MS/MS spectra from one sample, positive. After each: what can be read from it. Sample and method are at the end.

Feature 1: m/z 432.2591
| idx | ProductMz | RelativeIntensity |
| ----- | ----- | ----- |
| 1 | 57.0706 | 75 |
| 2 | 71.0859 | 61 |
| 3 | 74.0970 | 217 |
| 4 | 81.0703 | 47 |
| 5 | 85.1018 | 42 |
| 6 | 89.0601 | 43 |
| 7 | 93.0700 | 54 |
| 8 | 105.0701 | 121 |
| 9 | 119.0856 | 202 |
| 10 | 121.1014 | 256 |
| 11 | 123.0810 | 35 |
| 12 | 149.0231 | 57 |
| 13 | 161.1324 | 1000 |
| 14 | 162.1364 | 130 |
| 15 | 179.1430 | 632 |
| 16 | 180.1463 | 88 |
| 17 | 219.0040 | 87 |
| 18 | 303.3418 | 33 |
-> Best ion formula, uncertain: C21H38NO8+. Confidence 0.51. tR 326 s.

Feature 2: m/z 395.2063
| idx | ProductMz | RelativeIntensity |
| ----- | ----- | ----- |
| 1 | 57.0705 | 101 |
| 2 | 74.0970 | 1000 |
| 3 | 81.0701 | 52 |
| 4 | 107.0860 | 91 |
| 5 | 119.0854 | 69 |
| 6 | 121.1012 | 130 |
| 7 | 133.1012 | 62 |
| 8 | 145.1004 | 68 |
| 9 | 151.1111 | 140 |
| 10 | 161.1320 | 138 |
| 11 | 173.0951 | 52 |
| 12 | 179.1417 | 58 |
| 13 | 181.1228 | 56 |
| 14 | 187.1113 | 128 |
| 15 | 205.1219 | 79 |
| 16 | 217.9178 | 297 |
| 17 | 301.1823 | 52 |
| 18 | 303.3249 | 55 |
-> Ion formula C21H31O7+; adduct and structure open. A better scan would help confirm this. Much of the strong signal is not assigned to this ion. tR 345 s.

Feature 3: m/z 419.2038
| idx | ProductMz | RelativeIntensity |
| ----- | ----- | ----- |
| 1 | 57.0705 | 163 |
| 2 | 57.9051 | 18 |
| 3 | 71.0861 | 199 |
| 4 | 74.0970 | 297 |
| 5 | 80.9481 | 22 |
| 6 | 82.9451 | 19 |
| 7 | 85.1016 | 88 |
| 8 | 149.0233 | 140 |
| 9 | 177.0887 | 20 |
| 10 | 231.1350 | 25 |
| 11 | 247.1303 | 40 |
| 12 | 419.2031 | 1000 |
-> Best ion formula, uncertain: C21H32NaO7+. This ion alone may not settle the call. Confidence 0.83. tR 341 s.

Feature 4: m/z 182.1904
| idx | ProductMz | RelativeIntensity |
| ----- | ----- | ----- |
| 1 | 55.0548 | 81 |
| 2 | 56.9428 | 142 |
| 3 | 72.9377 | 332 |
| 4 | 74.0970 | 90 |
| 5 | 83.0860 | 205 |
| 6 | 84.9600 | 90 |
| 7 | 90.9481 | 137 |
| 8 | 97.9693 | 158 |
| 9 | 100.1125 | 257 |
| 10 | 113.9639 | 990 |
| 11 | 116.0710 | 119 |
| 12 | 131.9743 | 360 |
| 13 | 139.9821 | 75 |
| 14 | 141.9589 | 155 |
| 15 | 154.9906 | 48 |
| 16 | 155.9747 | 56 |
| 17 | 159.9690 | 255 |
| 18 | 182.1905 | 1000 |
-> Best ion formula, uncertain: C12H24N+. Much of the strong signal is not assigned to this ion. tR 338 s.

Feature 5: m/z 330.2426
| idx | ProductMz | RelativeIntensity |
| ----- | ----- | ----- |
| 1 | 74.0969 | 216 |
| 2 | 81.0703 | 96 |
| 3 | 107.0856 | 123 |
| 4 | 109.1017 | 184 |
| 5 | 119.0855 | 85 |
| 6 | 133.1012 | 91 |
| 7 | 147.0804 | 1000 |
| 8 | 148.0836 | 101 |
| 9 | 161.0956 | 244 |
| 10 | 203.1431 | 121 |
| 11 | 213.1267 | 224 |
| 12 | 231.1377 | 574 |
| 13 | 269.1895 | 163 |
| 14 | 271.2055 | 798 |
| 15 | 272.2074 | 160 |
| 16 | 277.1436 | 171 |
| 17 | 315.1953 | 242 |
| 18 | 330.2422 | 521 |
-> Best ion formula, uncertain: C21H32NO2+. Confidence 0.65. tR 348 s.

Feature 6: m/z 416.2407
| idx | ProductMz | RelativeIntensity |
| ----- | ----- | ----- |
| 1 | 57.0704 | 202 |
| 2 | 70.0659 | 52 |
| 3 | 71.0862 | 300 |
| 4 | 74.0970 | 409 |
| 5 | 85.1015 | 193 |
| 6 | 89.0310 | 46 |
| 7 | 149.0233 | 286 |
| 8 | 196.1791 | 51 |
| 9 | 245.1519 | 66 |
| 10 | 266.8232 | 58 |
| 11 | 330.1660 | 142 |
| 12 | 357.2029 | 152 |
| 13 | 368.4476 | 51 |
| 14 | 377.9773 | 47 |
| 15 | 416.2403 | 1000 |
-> Best ion formula, uncertain: C22H35NNaO5+. A better scan would help confirm this. Confidence 0.79. tR 315 s.

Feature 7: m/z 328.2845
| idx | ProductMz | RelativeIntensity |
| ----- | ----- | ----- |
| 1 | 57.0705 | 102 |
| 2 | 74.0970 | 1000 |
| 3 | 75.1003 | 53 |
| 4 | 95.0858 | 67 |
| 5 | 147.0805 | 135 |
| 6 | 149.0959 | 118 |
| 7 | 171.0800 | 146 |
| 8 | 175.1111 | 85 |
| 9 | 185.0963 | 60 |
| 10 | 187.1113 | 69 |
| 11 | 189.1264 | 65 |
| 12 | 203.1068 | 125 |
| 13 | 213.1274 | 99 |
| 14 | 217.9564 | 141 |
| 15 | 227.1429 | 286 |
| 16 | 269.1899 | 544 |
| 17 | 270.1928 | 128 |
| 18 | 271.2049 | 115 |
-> Best ion formula, uncertain: C19H38NO3+. tR 362 s.

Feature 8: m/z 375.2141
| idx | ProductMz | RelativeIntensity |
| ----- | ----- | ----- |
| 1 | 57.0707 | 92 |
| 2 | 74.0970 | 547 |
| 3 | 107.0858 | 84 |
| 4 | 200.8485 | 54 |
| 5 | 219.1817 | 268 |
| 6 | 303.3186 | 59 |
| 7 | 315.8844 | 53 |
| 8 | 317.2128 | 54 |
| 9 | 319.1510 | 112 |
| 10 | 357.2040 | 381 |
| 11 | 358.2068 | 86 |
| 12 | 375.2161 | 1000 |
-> Precursor loses H2O to 357.2040, C4H8 to 319.1510. Best ion formula, uncertain: C20H32NaO5+. tR 348 s.

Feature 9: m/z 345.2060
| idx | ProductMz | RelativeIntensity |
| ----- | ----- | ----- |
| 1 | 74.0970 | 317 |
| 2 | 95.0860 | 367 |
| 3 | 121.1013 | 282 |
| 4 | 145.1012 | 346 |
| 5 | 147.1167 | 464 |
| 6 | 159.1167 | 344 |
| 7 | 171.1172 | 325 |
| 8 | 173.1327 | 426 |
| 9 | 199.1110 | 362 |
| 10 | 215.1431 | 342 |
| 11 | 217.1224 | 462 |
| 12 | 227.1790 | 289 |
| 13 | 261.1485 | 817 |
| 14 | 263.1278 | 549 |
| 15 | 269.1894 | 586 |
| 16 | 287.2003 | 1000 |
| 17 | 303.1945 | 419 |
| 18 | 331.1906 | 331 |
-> Best ion formula, uncertain: C21H29O4+. Confidence 0.84. tR 360 s.

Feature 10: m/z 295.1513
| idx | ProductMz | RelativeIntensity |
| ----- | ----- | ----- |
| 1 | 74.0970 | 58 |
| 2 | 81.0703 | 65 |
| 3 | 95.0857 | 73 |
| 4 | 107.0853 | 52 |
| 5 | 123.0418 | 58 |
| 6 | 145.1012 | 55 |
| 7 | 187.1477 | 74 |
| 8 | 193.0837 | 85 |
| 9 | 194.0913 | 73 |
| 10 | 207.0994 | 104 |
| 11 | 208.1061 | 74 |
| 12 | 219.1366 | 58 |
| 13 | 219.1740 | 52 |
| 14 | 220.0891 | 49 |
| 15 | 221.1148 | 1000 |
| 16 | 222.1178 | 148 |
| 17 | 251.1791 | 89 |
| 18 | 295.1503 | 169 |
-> Small ions: 145.1012 C11H13+, 107.0853 C8H11+, 95.0857 C7H11+, 81.0703 C6H9+. tR 327 s.

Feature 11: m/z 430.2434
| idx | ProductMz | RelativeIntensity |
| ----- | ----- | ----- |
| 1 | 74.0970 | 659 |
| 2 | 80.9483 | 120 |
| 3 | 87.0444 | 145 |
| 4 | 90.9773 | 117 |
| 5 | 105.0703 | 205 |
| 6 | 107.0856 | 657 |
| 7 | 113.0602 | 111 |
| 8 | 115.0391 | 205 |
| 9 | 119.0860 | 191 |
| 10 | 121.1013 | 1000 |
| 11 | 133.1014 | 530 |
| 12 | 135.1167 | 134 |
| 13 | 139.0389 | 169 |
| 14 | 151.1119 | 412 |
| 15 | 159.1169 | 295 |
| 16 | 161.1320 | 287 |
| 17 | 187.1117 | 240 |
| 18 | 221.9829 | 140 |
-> Best ion formula, uncertain: C21H36NO8+. Confidence 0.78. tR 344 s.

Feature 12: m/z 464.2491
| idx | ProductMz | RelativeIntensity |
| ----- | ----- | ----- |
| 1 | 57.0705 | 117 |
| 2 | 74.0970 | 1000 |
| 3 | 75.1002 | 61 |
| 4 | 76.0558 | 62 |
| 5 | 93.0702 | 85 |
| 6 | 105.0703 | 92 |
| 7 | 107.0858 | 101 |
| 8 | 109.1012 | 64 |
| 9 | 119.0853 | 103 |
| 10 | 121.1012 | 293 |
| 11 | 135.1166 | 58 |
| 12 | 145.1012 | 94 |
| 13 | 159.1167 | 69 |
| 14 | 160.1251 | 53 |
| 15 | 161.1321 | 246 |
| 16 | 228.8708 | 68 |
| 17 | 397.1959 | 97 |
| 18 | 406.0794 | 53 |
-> Best ion formula, uncertain: C21H38NO10+. Confidence 0.79. tR 348 s.

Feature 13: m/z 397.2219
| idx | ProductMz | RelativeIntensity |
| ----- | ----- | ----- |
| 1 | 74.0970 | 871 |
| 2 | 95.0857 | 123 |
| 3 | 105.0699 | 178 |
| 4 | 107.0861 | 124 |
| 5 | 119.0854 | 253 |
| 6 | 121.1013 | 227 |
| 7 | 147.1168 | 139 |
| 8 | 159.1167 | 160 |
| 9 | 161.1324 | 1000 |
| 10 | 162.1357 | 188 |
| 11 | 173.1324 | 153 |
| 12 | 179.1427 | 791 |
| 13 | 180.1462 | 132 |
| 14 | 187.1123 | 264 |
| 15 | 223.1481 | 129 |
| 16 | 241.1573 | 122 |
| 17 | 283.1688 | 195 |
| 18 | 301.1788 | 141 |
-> Ion C21H33O7+, likely [M+H]+ of C21H32O7; structure open. Confidence 0.75. tR 340 s.

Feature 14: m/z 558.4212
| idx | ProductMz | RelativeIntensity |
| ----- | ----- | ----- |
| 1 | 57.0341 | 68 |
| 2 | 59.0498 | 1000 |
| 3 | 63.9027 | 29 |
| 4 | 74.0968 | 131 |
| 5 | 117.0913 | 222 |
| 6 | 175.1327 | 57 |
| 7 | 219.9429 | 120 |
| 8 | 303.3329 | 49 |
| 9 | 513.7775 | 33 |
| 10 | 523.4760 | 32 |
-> Likely PPG (9), CC(O)COC(C)COC(C)COC(C)COC(C)COC(C)COC(C)COC(C)COC(C)CO (C27H56O10, [M+NH4]+). Confidence 0.85. tR 359 s.
Structure candidates for C27H56O10 [M+NH4]+, most likely first: PPG (9), CC(O)COC(C)COC(C)COC(C)COC(C)COC(C)COC(C)COC(C)COC(C)CO: 0.85 | something else: 0.15

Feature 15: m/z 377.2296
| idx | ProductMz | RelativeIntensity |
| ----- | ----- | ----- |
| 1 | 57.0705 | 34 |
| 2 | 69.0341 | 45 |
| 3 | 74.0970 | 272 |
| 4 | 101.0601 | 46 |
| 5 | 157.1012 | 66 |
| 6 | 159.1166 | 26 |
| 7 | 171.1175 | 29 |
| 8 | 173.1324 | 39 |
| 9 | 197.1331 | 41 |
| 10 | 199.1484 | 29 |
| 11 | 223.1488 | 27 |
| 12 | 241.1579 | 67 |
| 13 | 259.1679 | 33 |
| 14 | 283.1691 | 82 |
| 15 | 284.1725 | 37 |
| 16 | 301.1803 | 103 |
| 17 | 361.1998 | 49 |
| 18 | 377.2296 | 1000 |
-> Best ion formula, uncertain: C20H34NaO5+. A better scan would help confirm this. tR 355 s.

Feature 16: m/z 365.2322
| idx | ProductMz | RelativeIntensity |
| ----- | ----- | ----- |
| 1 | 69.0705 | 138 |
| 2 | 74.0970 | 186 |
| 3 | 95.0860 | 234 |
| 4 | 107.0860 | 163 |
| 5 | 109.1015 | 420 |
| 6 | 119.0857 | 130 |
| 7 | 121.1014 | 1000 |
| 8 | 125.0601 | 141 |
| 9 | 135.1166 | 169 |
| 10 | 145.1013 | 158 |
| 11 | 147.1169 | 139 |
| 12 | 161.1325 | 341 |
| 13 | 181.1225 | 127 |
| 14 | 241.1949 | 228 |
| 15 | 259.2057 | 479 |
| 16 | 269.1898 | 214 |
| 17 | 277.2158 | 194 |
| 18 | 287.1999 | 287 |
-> Ion C21H33O5+, likely [M+H]+ of C21H32O5; structure open. Confidence 0.89. tR 354 s.

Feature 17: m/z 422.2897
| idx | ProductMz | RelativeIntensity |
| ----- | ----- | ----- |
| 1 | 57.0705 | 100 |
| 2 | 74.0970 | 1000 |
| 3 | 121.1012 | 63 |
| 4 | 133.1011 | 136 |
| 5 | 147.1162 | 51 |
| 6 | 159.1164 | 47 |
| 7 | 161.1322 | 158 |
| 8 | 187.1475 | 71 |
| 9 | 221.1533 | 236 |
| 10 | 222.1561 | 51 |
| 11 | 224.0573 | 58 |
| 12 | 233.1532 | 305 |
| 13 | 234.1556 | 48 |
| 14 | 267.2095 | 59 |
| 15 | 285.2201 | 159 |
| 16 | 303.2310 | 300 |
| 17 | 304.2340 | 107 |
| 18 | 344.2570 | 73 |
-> Best ion formula, uncertain: C24H40NO5+. Confidence 0.77. tR 357 s.

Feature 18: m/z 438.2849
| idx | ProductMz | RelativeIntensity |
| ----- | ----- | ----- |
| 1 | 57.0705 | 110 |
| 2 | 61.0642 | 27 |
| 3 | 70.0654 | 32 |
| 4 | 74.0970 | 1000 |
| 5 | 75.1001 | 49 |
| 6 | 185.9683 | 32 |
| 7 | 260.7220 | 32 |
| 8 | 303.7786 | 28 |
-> Small ions: 74.0970 C4H12N+. Ranked ion formulas (unconfirmed): C24H40NO6+ (49% of fragment height). tR 334 s.

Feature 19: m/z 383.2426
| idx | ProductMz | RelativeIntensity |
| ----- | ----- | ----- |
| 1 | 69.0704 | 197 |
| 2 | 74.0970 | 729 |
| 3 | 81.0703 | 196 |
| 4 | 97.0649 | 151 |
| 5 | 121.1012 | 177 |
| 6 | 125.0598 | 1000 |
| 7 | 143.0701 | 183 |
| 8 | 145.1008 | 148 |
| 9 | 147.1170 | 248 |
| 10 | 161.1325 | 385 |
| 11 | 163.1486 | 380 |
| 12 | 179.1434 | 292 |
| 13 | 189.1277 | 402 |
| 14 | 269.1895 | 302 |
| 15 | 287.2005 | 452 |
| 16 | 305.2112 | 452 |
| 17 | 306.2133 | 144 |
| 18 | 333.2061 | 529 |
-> Ion C21H35O6+, likely [M+H]+ of C21H34O6; structure open. Confidence 0.87. tR 354 s.

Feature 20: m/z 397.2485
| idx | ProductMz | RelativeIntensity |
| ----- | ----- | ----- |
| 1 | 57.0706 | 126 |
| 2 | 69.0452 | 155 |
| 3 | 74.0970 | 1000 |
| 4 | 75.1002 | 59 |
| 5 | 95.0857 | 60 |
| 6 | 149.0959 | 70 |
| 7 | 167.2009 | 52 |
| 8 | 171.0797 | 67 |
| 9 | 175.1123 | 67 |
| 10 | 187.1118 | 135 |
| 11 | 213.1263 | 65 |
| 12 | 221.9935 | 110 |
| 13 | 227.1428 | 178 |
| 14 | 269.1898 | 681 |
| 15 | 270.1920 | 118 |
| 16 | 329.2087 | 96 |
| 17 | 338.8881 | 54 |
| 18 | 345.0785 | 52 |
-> Best ion formula, uncertain: C24H33N2O3+. Confidence 0.60. tR 332 s.

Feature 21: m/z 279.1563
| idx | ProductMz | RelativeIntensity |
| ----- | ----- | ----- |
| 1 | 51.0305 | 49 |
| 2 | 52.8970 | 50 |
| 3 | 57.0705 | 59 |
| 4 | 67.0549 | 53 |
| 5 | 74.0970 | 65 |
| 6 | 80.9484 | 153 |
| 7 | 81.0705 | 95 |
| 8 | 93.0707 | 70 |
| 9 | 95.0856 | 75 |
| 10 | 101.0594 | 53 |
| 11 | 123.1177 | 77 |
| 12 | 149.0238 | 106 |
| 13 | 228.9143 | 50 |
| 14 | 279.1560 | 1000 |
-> Best ion formula, uncertain: C14H24NaO4+. The call may need more than this one scan. Confidence 0.73. tR 347 s.

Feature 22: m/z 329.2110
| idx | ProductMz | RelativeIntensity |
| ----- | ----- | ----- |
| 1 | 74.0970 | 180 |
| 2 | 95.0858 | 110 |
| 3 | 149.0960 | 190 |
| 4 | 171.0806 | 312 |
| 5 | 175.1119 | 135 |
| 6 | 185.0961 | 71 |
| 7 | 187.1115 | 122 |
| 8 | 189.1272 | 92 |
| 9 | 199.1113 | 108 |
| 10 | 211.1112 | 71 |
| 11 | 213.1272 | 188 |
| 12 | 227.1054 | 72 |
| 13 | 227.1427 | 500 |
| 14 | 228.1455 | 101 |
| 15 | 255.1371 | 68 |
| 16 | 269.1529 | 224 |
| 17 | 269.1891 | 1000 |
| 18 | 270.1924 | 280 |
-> Ion formula C21H29O3+; adduct and structure open. tR 331 s.

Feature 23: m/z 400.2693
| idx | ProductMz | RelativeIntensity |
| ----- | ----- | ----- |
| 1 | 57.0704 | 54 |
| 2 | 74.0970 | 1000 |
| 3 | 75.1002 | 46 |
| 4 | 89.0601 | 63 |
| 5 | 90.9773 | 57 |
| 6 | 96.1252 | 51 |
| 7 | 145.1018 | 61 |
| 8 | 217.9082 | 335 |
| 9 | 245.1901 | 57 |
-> Best ion formula, uncertain: C21H38NO6+. Confidence 0.74. tR 363 s.

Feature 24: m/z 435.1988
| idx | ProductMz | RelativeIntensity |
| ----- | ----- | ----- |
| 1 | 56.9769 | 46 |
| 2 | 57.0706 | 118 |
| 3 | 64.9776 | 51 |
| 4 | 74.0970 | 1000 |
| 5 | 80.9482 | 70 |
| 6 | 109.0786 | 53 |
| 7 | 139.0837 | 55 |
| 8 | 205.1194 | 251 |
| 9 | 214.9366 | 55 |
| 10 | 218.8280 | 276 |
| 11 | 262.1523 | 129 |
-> Best ion formula, uncertain: C21H32NaO8+. This ion alone may not settle the call. Much of the strong signal is not assigned to this ion. tR 345 s.

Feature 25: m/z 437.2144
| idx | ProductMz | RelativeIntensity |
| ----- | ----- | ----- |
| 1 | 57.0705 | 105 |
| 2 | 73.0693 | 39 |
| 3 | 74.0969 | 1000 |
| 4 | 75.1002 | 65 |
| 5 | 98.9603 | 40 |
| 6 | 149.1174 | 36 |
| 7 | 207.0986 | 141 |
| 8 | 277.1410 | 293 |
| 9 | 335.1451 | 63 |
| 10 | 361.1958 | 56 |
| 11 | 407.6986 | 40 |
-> Best ion formula, uncertain: C21H34NaO8+. This ion alone may not settle the call. Much of the strong signal is not assigned to this ion. tR 363 s.

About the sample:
Source given for the study: environmental samples
Mass spectrometer: Q Exactive HF
Preparation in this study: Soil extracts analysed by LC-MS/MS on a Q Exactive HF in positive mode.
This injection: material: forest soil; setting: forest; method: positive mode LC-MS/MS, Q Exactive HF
Title: Tuebingen Forest Soil Meta-Metabolome
Tags: Soil, Meta-Metabolome
